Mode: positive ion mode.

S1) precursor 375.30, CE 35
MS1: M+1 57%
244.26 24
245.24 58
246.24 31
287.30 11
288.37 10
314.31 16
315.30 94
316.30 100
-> Tentative composition C22H37N4O+. The selected precursor is its M+2 isotope peak. tR 17.5 min.

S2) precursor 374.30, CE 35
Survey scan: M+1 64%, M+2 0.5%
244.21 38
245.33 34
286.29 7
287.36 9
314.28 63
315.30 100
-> Tentative composition C22H37N4O+. The selected precursor is its M+1 isotope peak. tR 17.6 min.

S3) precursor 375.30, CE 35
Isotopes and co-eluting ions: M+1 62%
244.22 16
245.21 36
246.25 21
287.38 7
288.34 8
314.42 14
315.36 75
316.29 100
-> Tentative composition C22H37N4O+. The selected precursor is its M+2 isotope peak. tR 17.6 min.

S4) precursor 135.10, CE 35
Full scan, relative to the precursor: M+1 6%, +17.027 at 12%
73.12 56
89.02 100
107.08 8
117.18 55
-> Ion formula C6H15O3+; adduct and structure open. This scan alone may not settle the call. tR 18.0 min.

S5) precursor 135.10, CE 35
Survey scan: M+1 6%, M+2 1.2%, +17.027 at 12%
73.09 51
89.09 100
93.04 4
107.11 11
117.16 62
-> Ion formula C6H15O3+; adduct and structure open. This scan alone may not settle the call. tR 18.0 min.

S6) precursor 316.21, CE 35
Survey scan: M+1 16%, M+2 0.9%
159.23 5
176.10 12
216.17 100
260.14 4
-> Tentative composition C16H30NO5+. The call may need more than this one scan. tR 18.0 min.

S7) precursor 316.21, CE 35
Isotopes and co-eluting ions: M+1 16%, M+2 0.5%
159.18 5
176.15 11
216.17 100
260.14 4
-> Tentative composition C16H30NO5+. The call may need more than this one scan. tR 18.1 min.

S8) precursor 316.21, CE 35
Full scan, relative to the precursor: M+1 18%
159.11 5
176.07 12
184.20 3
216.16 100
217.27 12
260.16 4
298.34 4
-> Tentative composition C16H30NO5+. The call may need more than this one scan. tR 18.2 min.

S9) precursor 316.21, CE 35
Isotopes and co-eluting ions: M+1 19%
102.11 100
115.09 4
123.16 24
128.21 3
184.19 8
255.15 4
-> Tentative composition C16H30NO5+. The call may need more than this one scan. tR 19.3 min.

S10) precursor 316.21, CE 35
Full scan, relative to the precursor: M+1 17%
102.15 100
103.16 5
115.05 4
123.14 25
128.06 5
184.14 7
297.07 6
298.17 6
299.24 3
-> Tentative composition C16H30NO5+. The call may need more than this one scan. tR 19.3 min.

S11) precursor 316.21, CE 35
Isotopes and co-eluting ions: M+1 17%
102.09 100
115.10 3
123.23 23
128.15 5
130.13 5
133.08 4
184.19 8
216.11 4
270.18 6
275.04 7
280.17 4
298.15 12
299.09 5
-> Tentative composition C16H30NO5+. The call may need more than this one scan. tR 19.4 min.

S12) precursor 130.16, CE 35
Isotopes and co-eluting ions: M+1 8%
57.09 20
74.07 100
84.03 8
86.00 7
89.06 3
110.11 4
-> Tentative composition C8H20N+. This scan alone may not settle the call. tR 19.6 min.

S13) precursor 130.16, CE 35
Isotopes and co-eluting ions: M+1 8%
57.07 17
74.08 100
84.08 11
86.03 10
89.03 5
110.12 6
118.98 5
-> Tentative composition C8H20N+. This scan alone may not settle the call. tR 19.6 min.

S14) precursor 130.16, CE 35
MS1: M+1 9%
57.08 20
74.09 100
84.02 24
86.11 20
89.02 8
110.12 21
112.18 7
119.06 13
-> Tentative composition C8H20N+. This scan alone may not settle the call. tR 19.7 min.

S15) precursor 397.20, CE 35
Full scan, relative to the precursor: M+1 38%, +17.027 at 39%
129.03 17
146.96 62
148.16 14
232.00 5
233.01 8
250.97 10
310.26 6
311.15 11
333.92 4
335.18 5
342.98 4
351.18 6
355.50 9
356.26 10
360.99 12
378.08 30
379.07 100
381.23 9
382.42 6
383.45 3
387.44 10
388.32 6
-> Tentative composition C22H30NaO5+. The call may need more than this one scan. tR 22.2 min.

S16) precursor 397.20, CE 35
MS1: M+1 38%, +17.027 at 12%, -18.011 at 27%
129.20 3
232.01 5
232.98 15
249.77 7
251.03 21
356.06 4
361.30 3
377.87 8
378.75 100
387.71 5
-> Tentative composition C22H30NaO5+. The call may need more than this one scan. tR 22.7 min.

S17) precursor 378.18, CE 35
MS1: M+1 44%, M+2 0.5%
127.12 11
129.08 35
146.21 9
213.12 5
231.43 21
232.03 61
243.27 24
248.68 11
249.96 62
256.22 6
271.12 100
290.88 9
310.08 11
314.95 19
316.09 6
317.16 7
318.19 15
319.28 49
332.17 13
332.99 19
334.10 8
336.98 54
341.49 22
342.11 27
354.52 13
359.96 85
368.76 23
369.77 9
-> Tentative composition C19H28N3O3S+. The call may need more than this one scan. tR 22.7 min.

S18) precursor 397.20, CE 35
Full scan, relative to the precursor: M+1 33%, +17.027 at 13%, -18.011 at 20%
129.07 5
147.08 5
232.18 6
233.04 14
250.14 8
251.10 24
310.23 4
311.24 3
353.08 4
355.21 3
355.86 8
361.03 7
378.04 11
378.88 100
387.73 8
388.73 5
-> Tentative composition C22H30NaO5+. The call may need more than this one scan. tR 22.8 min.

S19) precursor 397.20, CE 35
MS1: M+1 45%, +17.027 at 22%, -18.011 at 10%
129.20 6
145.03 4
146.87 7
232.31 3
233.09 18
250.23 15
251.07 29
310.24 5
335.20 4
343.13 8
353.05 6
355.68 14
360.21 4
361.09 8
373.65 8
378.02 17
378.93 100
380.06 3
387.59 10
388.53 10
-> Tentative composition C22H30NaO5+. The call may need more than this one scan. tR 22.9 min.

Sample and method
Listed for the study as a whole: Physcomitrium patens, blank sample
Instrument: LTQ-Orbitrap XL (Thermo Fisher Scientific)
Run details: tissue: gametophore; strain: Gransden; treatment: 14C treatment
Study: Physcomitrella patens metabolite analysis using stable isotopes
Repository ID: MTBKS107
